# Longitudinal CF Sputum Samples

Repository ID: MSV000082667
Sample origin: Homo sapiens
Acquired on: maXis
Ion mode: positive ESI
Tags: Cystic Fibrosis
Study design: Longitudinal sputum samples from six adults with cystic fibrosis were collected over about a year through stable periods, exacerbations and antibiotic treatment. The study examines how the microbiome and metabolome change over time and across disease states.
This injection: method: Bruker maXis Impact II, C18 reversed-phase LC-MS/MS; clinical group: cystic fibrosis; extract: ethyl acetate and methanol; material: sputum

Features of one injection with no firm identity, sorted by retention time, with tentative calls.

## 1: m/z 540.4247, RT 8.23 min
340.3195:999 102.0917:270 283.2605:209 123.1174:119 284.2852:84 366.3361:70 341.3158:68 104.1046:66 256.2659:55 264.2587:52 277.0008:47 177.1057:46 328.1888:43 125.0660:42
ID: Best ion formula, uncertain: C31H58NO6+. A better scan would help confirm this. (p = 0.87).
Peak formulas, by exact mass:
- m/z 366.3361 C23H44NO2+
- m/z 340.3195 C21H42NO2+
- m/z 123.1174 C9H15+
- m/z 102.0917 C5H12NO+

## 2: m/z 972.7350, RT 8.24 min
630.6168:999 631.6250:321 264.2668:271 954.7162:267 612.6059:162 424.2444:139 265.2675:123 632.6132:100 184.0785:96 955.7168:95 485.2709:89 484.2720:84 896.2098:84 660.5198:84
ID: Likely formula C54H101NO13 ([M+H]+, ion C54H102NO13+). Class: Sphingolipids. (p = 0.88).
Peak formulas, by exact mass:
- m/z 630.6168 C42H80NO2+
- m/z 612.6059 C42H78NO+
- m/z 484.2720 C21H42NO11+
- m/z 424.2444 C23H36O7+•
- m/z 264.2668 C18H34N+

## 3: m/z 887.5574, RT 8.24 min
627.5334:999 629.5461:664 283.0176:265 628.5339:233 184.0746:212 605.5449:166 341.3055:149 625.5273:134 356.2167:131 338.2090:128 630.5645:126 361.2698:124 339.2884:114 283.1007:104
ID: Probably PI 38:4, C47H83O13P, as [M+H]+. A better scan would help confirm this. (p = 0.77).
Peak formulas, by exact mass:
- m/z 629.5461 C41H73O4+
- m/z 627.5334 C41H71O4+
- m/z 625.5273 C38H74O4P+
- m/z 356.2167 C19H32O6+•
- m/z 341.3055 C21H41O3+
- m/z 339.2884 C21H39O3+
- m/z 338.2090 C19H30O5+•
- m/z 283.1007 C10H19O9+

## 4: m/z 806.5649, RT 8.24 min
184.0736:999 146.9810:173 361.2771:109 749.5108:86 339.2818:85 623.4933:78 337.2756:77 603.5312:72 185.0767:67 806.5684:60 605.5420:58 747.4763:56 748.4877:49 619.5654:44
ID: Probably PC 38:6, C46H80NO8P, as [M+H]+. (p = 0.74).
Peak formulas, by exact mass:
- m/z 806.5684 C46H81NO8P+ (precursor)
- m/z 749.5108 C43H74O8P+ (C3H7N lost)
- m/z 748.4877 C42H71NO8P+ (C4H10 lost)
- m/z 619.5654 C40H75O4+
- m/z 603.5312 C39H71O4+
- m/z 361.2771 C26H35N+•

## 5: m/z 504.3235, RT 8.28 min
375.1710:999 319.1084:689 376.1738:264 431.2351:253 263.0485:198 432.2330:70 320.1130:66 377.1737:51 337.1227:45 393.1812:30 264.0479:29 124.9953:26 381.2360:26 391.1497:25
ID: [M+NH4]+ of C29H43O4P; best candidate, uncertain: CC(C)(C)c1cc2c(c(C(C)(C)C)c1)OP(=O)(O)Oc1c(cc(C(C)(C)C)cc1C(C)(C)C)C2. (p = 0.58).
Peak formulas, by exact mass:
- m/z 431.2351 C25H36O4P+ (C4H11N lost)
- m/z 375.1710 C21H28O4P+
- m/z 319.1084 C17H20O4P+
Chance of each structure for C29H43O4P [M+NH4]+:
- 0.58 CC(C)(C)c1cc2c(c(C(C)(C)C)c1)OP(=O)(O)Oc1c(cc(C(C)(C)C)cc1C(C)(C)C)C2
- 0.42 none of these

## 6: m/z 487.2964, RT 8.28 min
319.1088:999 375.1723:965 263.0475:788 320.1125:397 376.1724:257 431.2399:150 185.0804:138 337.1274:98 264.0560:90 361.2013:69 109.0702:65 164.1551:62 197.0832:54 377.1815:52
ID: [M+H]+ of C29H43O4P; best candidate, uncertain: CC(C)(C)c1cc2c(c(C(C)(C)C)c1)OP(=O)(O)Oc1c(cc(C(C)(C)C)cc1C(C)(C)C)C2. (p = 0.55).
Peak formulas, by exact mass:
- m/z 375.1723 C21H28O4P+
- m/z 319.1088 C17H20O4P+
Chance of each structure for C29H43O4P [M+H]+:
- 0.55 CC(C)(C)c1cc2c(c(C(C)(C)C)c1)OP(=O)(O)Oc1c(cc(C(C)(C)C)cc1C(C)(C)C)C2
- 0.45 none of these

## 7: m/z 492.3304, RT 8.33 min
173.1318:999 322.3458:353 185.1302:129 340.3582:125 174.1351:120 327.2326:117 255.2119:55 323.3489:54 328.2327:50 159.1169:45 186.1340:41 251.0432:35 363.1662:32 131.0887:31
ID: Likely formula C28H42O6 ([M+NH4]+, ion C28H46NO6+). Class: Prenol lipids. (p = 0.90).
Peak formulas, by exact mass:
- m/z 327.2326 C22H31O2+
- m/z 173.1318 C13H17+
- m/z 159.1169 C12H15+
Chance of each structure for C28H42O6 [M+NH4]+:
- 0.16 CC(=O)OCCOCCOCCOC(=O)C1(C)CCCC2(C)c3ccc(C(C)C)cc3CCC12 (in silico)
- 0.84 none of these

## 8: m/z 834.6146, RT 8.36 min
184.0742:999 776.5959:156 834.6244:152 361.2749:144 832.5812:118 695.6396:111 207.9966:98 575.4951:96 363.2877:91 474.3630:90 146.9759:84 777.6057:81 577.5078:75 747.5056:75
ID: Best ion formula, uncertain: C47H90KNO6P+. This ion alone may not settle the call. (p = 0.77).
Peak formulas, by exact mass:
- m/z 747.5056 C42H77KO6P+ (C5H13N lost)
- m/z 363.2877 C23H39O3+

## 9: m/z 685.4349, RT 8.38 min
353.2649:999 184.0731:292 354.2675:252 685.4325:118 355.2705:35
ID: The ion is C42H63NaO4P+. This ion alone may not settle the call.

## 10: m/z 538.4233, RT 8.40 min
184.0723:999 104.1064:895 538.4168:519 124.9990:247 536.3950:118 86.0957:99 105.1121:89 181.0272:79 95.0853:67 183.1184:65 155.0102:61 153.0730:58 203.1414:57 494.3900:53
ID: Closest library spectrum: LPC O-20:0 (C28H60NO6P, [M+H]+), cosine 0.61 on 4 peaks; too weak to name it. Formula candidates: C28H61NO6P+ 0.32. By mass alone: 104.1064 C5H14NO+, 95.0853 C7H11+, 86.0957 C5H12N+. Often a marker: 104.1064 (choline); isomers are possible.

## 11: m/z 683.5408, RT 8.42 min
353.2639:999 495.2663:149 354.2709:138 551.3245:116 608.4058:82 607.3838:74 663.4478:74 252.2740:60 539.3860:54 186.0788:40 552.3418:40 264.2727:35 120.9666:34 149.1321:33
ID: The ion is C38H76NaO8+. A better scan would help confirm this. (p = 0.93).
Peak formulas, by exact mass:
- m/z 353.2639 C19H38NaO4+

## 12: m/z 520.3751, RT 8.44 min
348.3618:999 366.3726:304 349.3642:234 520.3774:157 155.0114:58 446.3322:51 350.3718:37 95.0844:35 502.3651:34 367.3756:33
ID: Probably LPE O-22:2, C27H54NO6P, as [M+H]+. A better scan would help confirm this. (p = 0.83).
Peak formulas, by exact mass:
- m/z 520.3774 C27H55NO6P+ (precursor)
- m/z 366.3726 C24H48NO+
- m/z 348.3618 C24H46N+

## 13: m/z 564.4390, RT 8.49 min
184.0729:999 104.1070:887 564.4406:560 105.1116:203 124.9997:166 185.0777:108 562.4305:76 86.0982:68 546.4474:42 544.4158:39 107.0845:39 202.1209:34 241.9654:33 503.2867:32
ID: A weak lead: LPC O-22:1, C30H62NO6P, [M+H]+. A better scan would help confirm this. (p = 0.53).
Peak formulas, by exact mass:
- m/z 564.4406 C30H63NO6P+ (precursor)
- m/z 124.9997 C2H6O4P+
- m/z 104.1070 C5H14NO+

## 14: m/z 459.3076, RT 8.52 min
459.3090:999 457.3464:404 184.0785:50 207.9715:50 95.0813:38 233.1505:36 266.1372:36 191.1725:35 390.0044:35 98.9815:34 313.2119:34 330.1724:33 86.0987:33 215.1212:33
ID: Best ion formula, uncertain: C26H44NaO5+. This ion alone may not settle the call.

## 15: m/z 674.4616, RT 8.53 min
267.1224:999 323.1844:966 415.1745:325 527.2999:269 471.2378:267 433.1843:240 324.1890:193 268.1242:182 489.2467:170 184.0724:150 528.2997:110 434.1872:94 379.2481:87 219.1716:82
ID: [M+NH4]+ of C39H60O8, probably CC(C)(C)c1cc(CCC(=O)OCC(CO)(CO)COC(=O)CCc2cc(C(C)(C)C)c(O)c(C(C)(C)C)c2)cc(C(C)(C)C)c1O. (p = 0.78).
Peak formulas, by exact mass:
- m/z 489.2467 C27H37O8+
- m/z 433.1843 C23H29O8+
- m/z 379.2481 C22H35O5+
- m/z 323.1844 C18H27O5+
- m/z 267.1224 C14H19O5+
Chance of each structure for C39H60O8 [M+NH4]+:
- 0.78 CC(C)(C)c1cc(CCC(=O)OCC(CO)(CO)COC(=O)CCc2cc(C(C)(C)C)c(O)c(C(C)(C)C)c2)cc(C(C)(C)C)c1O
- 0.22 none of these

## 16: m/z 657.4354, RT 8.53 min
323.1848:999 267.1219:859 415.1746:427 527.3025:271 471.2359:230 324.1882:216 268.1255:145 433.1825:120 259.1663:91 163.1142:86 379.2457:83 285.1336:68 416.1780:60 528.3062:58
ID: [M+H]+ of C39H60O8; best candidate, uncertain: CC(C)(C)c1cc(CCC(=O)OCC(CO)(CO)COC(=O)CCc2cc(C(C)(C)C)c(O)c(C(C)(C)C)c2)cc(C(C)(C)C)c1O. Class: Benzene and substituted derivatives. (p = 0.64).
Peak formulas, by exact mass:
- m/z 471.2359 C27H35O7+
- m/z 433.1825 C23H29O8+
- m/z 415.1746 C23H27O7+
- m/z 379.2457 C22H35O5+
- m/z 323.1848 C18H27O5+
- m/z 285.1336 C14H21O6+
- m/z 267.1219 C14H19O5+
Chance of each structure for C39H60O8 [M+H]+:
- 0.64 CC(C)(C)c1cc(CCC(=O)OCC(CO)(CO)COC(=O)CCc2cc(C(C)(C)C)c(O)c(C(C)(C)C)c2)cc(C(C)(C)C)c1O
- 0.07 CC(C)(C)c1cc(CCC(=O)OCC(C)(COC(=O)CCc2cc(C(C)(C)C)c(O)c(C(C)(C)C)c2)C(O)O)cc(C(C)(C)C)c1O
- 0.29 none of these

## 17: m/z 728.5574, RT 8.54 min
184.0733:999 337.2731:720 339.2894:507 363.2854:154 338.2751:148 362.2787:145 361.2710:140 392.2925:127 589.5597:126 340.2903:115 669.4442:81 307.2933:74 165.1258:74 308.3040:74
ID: The ion is C41H79NO7P+. Class: Glycerophospholipids. A better scan would help confirm this. (p = 0.96).
Peak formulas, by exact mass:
- m/z 339.2894 C21H39O3+
- m/z 337.2731 C21H37O3+

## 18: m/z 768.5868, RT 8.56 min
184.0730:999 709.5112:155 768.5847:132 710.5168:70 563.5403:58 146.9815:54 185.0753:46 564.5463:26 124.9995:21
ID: Best ion formula, uncertain: C44H83NO7P+. A better scan would help confirm this. (p = 0.78).
Peak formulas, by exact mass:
- m/z 768.5847 C44H83NO7P+ (precursor)
- m/z 563.5403 C37H71O3+

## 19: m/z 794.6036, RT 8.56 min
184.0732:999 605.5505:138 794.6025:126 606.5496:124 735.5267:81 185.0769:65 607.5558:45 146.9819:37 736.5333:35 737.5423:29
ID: A weak lead: PC O-38:5, C46H84NO7P, [M+H]+. A better scan would help confirm this. (p = 0.69).
Peak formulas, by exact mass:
- m/z 794.6025 C46H85NO7P+ (precursor)
- m/z 605.5505 C39H73O4+

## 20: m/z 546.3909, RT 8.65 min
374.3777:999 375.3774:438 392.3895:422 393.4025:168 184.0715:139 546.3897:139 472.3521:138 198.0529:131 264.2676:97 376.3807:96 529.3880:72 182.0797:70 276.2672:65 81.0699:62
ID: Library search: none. Formula: undetermined. By mass alone: 81.0699 C6H9+.

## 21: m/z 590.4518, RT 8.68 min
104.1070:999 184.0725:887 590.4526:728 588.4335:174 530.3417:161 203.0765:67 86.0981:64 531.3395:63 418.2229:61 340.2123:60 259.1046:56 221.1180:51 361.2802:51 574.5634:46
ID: A weak lead: LPC O-24:2, C32H64NO6P, [M+H]+. (p = 0.58).
Peak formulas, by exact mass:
- m/z 590.4526 C32H65NO6P+ (precursor)
- m/z 104.1070 C5H14NO+

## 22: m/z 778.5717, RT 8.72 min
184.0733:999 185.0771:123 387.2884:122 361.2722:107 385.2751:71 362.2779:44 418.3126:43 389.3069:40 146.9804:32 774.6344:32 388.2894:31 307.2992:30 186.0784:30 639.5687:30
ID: Likely formula C45H80NO7P ([M+H]+, ion C45H81NO7P+). (p = 0.73).
Peak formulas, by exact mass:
- m/z 387.2884 C25H39O3+
- m/z 361.2722 C23H37O3+

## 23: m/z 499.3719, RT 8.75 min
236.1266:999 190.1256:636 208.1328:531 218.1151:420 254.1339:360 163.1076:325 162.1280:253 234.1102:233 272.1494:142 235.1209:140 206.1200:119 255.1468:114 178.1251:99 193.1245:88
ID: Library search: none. Formula: undetermined. By mass alone: 163.1076 C6H15N2O3+, 162.1280 C11H16N+.

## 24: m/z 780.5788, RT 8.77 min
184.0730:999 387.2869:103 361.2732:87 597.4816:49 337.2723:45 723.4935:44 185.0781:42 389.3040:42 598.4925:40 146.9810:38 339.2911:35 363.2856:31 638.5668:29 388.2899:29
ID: Best ion formula, uncertain: C45H81NO7P+.

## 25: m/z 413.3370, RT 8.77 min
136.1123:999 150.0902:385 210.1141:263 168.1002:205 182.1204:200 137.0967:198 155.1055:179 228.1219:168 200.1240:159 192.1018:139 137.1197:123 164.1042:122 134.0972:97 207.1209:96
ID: Best ion formula, uncertain: C23H45N2O4+. A better scan would help confirm this. (p = 0.76).
Peak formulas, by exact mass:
- m/z 228.1219 C11H18NO4+
- m/z 192.1018 C11H14NO2+
- m/z 155.1055 C9H15O2+
- m/z 150.0902 C9H12NO+
- m/z 137.0967 C9H13O+
- m/z 136.1123 C9H14N+

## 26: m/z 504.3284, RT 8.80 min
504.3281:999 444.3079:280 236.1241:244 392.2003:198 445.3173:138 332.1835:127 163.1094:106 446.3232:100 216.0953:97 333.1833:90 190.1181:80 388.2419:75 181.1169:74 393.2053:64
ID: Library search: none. Formula: undetermined. Mass differences fit C2H4O2 to 444.3079.

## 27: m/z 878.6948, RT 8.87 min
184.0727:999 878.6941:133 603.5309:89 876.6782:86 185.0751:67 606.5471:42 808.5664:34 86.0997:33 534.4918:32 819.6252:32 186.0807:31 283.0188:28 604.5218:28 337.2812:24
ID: Probably PC O-44:5, C52H96NO7P, as [M+H]+. (p = 0.79).
Peak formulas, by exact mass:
- m/z 878.6941 C52H97NO7P+ (precursor)
- m/z 603.5309 C39H71O4+

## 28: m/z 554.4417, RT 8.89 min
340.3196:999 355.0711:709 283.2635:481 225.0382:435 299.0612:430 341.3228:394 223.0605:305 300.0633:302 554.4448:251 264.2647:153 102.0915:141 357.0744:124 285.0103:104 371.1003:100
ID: Best ion formula, uncertain: C32H60NO6+. A better scan would help confirm this.

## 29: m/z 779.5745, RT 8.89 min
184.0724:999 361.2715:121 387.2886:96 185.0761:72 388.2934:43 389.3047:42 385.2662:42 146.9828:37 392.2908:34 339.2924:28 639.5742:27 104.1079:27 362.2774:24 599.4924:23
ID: Best ion formula, uncertain: C45H81NO7P+.
